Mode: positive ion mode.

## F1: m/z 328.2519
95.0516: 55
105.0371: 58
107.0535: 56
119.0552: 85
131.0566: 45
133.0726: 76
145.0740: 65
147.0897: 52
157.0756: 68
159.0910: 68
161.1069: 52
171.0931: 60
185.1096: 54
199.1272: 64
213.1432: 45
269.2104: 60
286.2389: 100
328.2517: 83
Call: Unknown. Retention time: 300 s.

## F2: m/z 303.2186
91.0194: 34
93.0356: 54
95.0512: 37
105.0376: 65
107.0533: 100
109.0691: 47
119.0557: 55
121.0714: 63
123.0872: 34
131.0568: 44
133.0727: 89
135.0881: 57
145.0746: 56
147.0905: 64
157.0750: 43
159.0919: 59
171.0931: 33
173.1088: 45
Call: Small ions: 159.0919 C10H11N2+. Possible markers: 159.0919 (tryptophan immonium). Retention time: 323 s.

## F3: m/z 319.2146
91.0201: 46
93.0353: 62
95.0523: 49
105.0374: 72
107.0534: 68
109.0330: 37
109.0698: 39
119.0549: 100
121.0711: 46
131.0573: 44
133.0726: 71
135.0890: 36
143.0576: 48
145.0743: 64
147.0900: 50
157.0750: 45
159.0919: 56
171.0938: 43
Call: Small ions: 159.0919 C10H11N2+. Possible markers: 159.0919 (tryptophan immonium). Retention time: 317 s.

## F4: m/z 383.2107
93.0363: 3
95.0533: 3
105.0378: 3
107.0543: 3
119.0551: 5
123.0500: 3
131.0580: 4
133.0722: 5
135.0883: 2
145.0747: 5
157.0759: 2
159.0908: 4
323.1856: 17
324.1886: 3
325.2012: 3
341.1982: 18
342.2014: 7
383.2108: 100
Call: Small ions: 157.0759 C10H9N2+. Retention time: 318 s.

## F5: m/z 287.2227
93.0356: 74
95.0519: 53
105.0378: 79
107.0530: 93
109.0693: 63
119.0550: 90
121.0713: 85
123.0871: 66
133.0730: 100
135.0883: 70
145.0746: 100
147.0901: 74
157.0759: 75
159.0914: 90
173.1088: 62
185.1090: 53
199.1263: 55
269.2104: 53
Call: Small ions: 159.0914 C10H11N2+, 157.0759 C10H9N2+. Possible markers: 159.0914 (tryptophan immonium). Retention time: 302 s.

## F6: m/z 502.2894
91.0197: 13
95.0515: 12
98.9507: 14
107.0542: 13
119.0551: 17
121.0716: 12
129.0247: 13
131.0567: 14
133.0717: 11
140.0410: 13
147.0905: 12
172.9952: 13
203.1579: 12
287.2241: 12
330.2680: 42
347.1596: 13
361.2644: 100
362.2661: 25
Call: No confident match or formula. Retention time: 307 s.

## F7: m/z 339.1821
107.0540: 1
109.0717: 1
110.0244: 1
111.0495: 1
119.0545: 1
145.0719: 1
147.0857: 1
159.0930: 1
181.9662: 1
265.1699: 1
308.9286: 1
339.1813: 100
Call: Ion formula probably C18H27O6+. Possibly formed in the source. Retention time: 301 s.

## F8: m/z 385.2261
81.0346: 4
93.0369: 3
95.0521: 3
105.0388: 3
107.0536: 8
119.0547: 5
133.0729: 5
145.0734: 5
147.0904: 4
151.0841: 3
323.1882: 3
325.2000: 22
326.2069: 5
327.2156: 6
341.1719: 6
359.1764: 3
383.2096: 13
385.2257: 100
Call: Not annotated. Retention time: 321 s.

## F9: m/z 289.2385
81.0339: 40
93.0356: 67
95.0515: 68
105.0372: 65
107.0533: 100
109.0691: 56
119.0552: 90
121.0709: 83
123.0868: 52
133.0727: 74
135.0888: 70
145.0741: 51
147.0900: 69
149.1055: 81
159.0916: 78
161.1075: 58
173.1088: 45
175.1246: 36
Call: Small ions: 161.1075 C10H13N2+, 159.0916 C10H11N2+, 81.0339 C5H5O+. Possible markers: 159.0916 (tryptophan immonium). Retention time: 313 s.

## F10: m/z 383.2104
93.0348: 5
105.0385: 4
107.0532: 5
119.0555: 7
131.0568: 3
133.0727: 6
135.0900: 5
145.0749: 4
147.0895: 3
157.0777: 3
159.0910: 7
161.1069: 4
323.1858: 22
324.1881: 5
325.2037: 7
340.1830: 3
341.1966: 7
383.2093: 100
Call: Small ions: 161.1069 C10H13N2+. Retention time: 307 s.

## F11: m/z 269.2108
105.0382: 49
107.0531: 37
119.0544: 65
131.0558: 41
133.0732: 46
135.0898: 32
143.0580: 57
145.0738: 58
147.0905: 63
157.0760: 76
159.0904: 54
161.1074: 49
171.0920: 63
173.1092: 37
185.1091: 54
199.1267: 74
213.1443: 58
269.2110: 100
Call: No confident match or formula. Retention time: 304 s.

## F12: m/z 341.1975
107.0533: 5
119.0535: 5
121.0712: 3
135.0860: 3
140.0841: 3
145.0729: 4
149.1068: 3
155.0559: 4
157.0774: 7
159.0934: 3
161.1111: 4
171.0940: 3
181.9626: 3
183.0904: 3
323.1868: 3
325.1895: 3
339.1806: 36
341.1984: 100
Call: Ranked ion formulas (unconfirmed): C19H25N4O2+ 0.13. Small ions: 149.1068 C9H13N2+. Retention time: 299 s.

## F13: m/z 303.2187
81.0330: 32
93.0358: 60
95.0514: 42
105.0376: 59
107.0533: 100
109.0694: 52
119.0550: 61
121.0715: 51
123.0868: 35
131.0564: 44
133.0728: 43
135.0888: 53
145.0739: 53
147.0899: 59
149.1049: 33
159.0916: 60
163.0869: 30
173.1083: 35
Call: Small ions: 159.0916 C10H11N2+. Possible markers: 159.0916 (tryptophan immonium). Retention time: 322 s.

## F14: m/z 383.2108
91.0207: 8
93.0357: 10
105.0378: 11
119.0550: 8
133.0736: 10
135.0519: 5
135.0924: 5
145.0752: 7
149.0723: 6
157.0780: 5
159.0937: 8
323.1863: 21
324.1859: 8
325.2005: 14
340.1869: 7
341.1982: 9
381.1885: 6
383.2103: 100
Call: Ion formula probably C26H27N2O+. Possibly formed in the source. Retention time: 309 s.

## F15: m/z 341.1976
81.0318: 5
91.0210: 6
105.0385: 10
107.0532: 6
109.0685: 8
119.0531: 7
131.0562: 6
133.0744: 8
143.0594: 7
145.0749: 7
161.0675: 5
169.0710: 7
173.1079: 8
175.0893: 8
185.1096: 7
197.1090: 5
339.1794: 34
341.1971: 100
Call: Ion formula probably C18H29O6+. Possibly formed in the source. Retention time: 322 s.

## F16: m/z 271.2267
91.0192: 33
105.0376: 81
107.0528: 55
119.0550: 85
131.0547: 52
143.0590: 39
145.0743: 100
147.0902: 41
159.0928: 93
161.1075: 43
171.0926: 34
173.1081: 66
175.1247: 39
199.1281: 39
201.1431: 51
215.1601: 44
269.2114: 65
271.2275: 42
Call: Not annotated. Retention time: 314 s.

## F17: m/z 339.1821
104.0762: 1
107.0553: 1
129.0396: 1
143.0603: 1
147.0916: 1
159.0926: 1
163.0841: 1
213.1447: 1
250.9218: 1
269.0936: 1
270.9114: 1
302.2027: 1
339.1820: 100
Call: Ion formula probably C18H27O6+. Possibly formed in the source. Retention time: 302 s.

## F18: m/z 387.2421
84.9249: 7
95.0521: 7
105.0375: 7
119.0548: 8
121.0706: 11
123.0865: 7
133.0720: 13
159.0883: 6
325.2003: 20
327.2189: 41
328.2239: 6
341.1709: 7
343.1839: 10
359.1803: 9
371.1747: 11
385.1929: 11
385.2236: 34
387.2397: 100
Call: No annotation. Retention time: 301 s.

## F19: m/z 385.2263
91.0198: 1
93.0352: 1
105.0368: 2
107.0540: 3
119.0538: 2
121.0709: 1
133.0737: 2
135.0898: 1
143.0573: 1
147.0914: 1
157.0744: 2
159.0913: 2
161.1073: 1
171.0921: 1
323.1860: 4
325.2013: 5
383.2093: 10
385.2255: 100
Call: Small ions: 171.0921 C11H11N2+, 161.1073 C10H13N2+, 159.0913 C10H11N2+, 147.0914 C9H11N2+. Possible markers: 159.0913 (tryptophan immonium). Retention time: 324 s.

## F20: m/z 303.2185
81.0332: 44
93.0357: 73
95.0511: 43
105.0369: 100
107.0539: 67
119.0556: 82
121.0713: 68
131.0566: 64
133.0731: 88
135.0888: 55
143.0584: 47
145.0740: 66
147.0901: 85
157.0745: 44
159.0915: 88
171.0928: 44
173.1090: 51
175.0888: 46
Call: Small ions: 159.0915 C10H11N2+, 81.0332 C5H5O+. Possible markers: 159.0915 (tryptophan immonium). Retention time: 308 s.

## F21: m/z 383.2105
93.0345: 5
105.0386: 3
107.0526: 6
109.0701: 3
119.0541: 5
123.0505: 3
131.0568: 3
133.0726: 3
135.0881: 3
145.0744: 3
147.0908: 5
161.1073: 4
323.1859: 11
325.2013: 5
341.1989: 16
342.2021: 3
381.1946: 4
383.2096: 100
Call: Precursor loses C2H2O to 341.1989. Small ions: 161.1073 C10H13N2+. Retention time: 306 s.

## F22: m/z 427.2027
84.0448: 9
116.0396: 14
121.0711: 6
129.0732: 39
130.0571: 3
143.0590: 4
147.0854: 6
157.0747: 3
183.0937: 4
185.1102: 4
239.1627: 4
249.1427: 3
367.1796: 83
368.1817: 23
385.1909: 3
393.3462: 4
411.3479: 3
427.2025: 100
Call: Precursor loses C2H4O2 to 367.1796. Small ions: 84.0448 C4H6NO+. Retention time: 315 s.

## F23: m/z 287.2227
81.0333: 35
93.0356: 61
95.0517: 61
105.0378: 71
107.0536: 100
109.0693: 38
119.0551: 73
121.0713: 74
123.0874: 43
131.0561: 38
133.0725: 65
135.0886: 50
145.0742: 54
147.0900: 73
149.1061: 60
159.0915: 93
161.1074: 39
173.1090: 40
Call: Small ions: 161.1074 C10H13N2+, 159.0915 C10H11N2+, 81.0333 C5H5O+. Possible markers: 159.0915 (tryptophan immonium). Retention time: 308 s.

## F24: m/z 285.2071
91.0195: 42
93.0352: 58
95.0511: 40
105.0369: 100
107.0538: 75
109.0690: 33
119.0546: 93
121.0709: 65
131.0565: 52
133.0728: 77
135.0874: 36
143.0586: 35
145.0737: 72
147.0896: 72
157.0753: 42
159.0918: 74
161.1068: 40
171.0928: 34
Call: Small ions: 161.1068 C10H13N2+, 159.0918 C10H11N2+. Possible markers: 159.0918 (tryptophan immonium). Retention time: 324 s.

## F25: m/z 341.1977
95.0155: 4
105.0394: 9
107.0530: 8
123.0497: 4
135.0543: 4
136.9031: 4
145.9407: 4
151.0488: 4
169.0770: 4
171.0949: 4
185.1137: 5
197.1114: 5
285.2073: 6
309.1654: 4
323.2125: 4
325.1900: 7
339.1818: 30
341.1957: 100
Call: No confident match or formula. Retention time: 320 s.

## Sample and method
Species: Sarcophyton glaucum
Acquired on: maXis
Preparation in this study: Dried coral extracted with dichloromethane-methanol (1:1); internal standard added; reverse-phase C18 LC, ESI positive, maXis QTOF.
Extract: dichloromethane-methanol (1:1)
Genotype: clade F
Method: C18 reverse phase, ESI positive, maXis
Material: soft coral tissue, dried
Latitude and longitude as deposited: 7.08 N, 134.26 E
Title: Sarcophyton coral samples from Palau
Tags: coral
Accession: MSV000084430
